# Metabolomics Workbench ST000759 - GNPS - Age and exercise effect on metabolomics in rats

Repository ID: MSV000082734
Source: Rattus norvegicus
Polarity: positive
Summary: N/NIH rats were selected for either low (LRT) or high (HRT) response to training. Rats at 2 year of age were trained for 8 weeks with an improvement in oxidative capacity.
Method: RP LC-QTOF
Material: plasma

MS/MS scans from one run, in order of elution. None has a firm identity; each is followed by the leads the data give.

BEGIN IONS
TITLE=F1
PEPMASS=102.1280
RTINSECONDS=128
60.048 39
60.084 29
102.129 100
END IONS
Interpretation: Ion formula probably C6H16N+.

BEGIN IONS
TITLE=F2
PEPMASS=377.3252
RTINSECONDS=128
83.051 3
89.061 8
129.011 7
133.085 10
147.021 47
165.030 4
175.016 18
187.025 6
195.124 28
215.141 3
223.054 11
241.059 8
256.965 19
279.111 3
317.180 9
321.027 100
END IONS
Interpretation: Ion formula probably C21H45O5+.

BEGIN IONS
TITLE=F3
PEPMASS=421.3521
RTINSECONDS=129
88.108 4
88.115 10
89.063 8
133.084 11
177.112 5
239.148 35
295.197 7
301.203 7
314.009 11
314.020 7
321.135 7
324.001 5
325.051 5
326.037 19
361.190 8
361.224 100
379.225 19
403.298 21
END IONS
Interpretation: Ion formula probably C23H49O6+. A better scan would help confirm this.

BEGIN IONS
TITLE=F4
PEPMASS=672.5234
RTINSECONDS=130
89.061 2
133.086 5 C6H13O3+
177.112 3 C8H17O4+
184.073 1
221.137 1
295.195 4 C20H25NO+•
296.199 2 C17H28O4+•
309.189 1
415.250 1
459.279 22 C20H43O11+
489.356 4
551.437 2
552.437 8 C33H60O6+•
612.463 1
612.494 1
613.345 5
655.502 2 C34H71O11+ loss of NH3
672.523 100 C34H74NO11+ precursor
END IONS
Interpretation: Likely formula C34H70O11 ([M+NH4]+, ion C34H74NO11+). Likely class: Organooxygen compounds.
Possible structures for C34H70O11 [M+NH4]+ (probability): CCCCCCCCCCCCCCOCCOCCOCCOCCOCCOCCOCCOCCOCCOCCO: 0.35; CCCCCCCCCCCCC(C)OCCOCCOCCOCCOCCOCCOCCOCCOCCOCCO (in silico): 0.05; not listed: 0.60

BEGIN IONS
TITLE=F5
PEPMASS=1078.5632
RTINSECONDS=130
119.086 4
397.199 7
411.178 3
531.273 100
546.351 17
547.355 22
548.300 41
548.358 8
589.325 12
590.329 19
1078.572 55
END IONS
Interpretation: Ion formula probably C66H80NO12+. This ion alone may not settle the call. Much of the strong signal is not assigned to this ion.

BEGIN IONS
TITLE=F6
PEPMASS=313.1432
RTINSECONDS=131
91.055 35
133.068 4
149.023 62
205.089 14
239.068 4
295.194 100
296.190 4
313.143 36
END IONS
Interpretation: Composition C19H21O4+; not identified further. A better scan would help confirm this.

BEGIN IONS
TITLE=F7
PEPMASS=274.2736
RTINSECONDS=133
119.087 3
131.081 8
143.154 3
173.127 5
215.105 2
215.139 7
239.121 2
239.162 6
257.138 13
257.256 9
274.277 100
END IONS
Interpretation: Ion formula probably C16H36NO2+.

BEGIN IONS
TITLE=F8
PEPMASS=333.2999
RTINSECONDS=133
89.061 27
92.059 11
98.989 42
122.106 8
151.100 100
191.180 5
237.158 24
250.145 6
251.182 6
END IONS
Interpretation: Composition C19H41O4+; not identified further. A better scan would help confirm this.

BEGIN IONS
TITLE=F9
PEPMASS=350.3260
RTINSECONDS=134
89.061 25
133.086 8
151.097 100 C6H15O4+ loss of C13H29N
333.300 39 C19H41O4+ loss of NH3
350.327 35 C19H44NO4+ precursor
END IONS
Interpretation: [M+NH4]+ of C19H40O4; a weak lead is 2-[2-(2-tridecoxyethoxy)ethoxy]ethanol, CCCCCCCCCCCCCOCCOCCOCCO or something close to it. Likely class: Organooxygen compounds.
Possible structures for C19H40O4 [M+NH4]+ (probability): 2-[2-(2-tridecoxyethoxy)ethoxy]ethanol, CCCCCCCCCCCCCOCCOCCOCCO: 0.51; not listed: 0.49

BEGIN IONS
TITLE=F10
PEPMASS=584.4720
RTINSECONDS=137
89.061 4 C4H9O2+
133.086 8 C6H13O3+
177.112 6 C8H17O4+
221.139 1
283.173 1
327.204 2
371.228 37 C16H35O9+
525.372 2
526.378 10
554.337 2
567.443 4
584.472 100 C30H66NO9+ precursor
END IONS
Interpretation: [M+NH4]+ of C30H62O9; a weak lead is CCCCCCCCCCCCCCOCCOCCOCCOCCOCCOCCOCCOCCO or something close to it. Likely class: Organooxygen compounds.
Possible structures for C30H62O9 [M+NH4]+ (probability): CCCCCCCCCCCCCCOCCOCCOCCOCCOCCOCCOCCOCCO: 0.39; CCCCCCCCCCCCC(C)OCCOCCOCCOCCOCCOCCOCCOCCO (in silico): 0.05; not listed: 0.56

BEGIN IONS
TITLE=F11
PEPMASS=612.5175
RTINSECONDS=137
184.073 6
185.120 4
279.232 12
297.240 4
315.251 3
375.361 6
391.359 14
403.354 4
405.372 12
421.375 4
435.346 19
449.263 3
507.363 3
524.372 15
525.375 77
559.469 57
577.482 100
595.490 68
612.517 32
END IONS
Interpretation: Ion formula probably C36H70NO6+. This spectrum alone may not be enough to confirm it.

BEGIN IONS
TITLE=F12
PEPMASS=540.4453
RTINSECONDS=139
89.061 5
133.086 11
177.112 5
221.139 1
239.149 2
283.176 2
327.202 45 C14H31O8+
523.421 9 C28H59O8+ loss of NH3
540.448 100 C28H62NO8+ precursor
END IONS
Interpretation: Likely formula C28H58O8 ([M+NH4]+, ion C28H62NO8+).
Possible structures for C28H58O8 [M+NH4]+ (probability): CCCCCCCCCCCCCCOCCOCCOCCOCCOCCOCCOCCO: 0.26; CCCCCCCCCCCCC(C)OCCOCCOCCOCCOCCOCCOCCO (in silico): 0.06; not listed: 0.68

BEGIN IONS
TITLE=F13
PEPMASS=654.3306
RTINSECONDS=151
337.023 3
393.086 4
525.180 12 C25H35O8P2+ loss of C8H19N
581.241 38 C29H43O8P2+ loss of C4H11N
637.303 100 C33H51O8P2+ loss of NH3
654.331 17 C33H54NO8P2+ precursor
END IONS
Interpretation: [M+NH4]+ of C33H50O8P2; best candidate, uncertain: CC(C)(C)c1ccc(OP2(=O)OCC3(CO2)COP(=O)(Oc2ccc(C(C)(C)C)cc2C(C)(C)C)OC3)c(C(C)(C)C)c1.
Possible structures for C33H50O8P2 [M+NH4]+ (probability): CC(C)(C)c1ccc(OP2(=O)OCC3(CO2)COP(=O)(Oc2ccc(C(C)(C)C)cc2C(C)(C)C)OC3)c(C(C)(C)C)c1: 0.63; not listed: 0.37

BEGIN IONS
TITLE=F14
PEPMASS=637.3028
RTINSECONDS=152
337.023 7 C11H15O8P2+
393.086 7 C15H23O8P2+
469.116 5 C21H27O8P2+ loss of C12H24
525.180 22 C25H35O8P2+ loss of C8H16
581.242 71 C29H43O8P2+ loss of C4H8
637.304 100 C33H51O8P2+ precursor
END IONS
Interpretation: Ion formula probably C33H51O8P2+. This ion alone may not settle the call.

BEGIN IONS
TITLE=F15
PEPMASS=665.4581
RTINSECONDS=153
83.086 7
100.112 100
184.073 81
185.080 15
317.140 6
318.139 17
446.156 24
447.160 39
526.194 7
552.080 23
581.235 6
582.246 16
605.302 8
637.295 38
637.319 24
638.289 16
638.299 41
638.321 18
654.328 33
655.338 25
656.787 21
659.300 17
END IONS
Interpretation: By mass alone: 100.112 C6H14N+, 83.086 C6H11+. No confident formula. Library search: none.

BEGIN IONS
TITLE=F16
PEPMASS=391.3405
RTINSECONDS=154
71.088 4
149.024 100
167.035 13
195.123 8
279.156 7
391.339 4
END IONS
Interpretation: Composition C22H47O5+; not identified further. This ion alone may not settle the call.
